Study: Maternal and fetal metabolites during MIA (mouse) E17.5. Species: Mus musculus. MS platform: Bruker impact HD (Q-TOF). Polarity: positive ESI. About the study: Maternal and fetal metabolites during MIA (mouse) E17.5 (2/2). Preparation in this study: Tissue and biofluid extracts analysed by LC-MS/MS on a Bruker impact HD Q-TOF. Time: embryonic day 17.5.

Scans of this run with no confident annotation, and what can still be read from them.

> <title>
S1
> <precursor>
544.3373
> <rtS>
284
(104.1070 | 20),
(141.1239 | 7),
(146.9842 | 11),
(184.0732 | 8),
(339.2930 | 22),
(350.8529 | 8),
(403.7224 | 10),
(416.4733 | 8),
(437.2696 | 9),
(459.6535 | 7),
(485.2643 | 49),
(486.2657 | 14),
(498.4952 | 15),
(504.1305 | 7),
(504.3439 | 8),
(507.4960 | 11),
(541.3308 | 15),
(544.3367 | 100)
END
Tentatively the lipid LPC 18:1 (C26H52NO7P, [M+Na]+).

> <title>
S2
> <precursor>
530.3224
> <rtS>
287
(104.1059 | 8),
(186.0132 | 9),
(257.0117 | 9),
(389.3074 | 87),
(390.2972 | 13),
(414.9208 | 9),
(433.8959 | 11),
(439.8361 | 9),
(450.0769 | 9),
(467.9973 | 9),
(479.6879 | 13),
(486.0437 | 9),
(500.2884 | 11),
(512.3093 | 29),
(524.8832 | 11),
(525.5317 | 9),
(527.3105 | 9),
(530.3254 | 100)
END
Tentative composition C27H49NO7P+.

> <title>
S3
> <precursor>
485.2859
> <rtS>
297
(75.0437 | 4),
(85.1039 | 7),
(102.0524 | 4),
(155.0125 | 8),
(180.9803 | 4),
(215.9119 | 4),
(231.0073 | 4),
(247.0591 | 7),
(278.8912 | 4),
(308.3036 | 4),
(313.2323 | 5),
(313.2734 | 100) C19H37O3+,
(314.2764 | 17),
(420.3184 | 4),
(443.2578 | 9),
(449.2681 | 14),
(466.2355 | 4),
(482.3626 | 10)
END
Likely the lipid LPG 16:0 (C22H45O9P, [M+H]+). (p = 0.74)

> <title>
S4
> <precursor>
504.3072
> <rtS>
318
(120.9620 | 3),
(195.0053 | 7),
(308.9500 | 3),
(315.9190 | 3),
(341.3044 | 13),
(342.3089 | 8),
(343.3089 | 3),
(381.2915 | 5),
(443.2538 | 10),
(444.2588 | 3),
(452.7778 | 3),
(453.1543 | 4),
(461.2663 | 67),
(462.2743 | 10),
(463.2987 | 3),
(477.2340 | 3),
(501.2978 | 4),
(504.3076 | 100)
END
Composition C23H48NNaO7P+; not identified further. A better scan would help confirm this.

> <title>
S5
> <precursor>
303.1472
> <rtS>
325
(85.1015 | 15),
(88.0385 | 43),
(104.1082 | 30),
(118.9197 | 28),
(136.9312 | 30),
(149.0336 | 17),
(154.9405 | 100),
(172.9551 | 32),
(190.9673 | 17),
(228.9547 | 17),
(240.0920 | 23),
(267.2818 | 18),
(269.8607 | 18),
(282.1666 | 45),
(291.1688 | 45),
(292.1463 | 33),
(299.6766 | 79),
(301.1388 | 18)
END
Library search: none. Formula: undetermined. Fragments with one fitting formula: 88.0385 C3H6NO2+, 85.1015 C6H13+.

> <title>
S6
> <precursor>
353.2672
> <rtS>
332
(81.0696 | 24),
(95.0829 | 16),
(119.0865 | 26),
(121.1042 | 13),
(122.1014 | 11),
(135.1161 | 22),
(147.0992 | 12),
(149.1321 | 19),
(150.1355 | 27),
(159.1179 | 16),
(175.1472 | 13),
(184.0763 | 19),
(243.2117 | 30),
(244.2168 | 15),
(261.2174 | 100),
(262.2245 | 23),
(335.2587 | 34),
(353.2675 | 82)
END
Composition C21H37O4+; not identified further.

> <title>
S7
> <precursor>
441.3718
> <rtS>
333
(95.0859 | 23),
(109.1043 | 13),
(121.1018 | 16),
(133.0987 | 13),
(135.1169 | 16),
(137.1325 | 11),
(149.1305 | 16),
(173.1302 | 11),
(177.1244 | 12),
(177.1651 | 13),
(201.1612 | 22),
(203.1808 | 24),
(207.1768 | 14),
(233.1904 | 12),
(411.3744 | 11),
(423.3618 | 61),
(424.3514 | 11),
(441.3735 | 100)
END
Composition C30H49O2+; not identified further.

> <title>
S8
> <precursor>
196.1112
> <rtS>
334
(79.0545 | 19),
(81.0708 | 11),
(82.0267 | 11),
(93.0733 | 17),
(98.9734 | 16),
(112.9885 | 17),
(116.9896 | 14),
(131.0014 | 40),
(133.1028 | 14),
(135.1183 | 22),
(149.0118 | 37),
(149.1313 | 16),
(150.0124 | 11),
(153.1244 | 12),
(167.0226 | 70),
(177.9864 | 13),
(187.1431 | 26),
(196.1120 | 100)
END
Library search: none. Formula: undetermined. Fragments with one fitting formula: 79.0545 C6H7+.
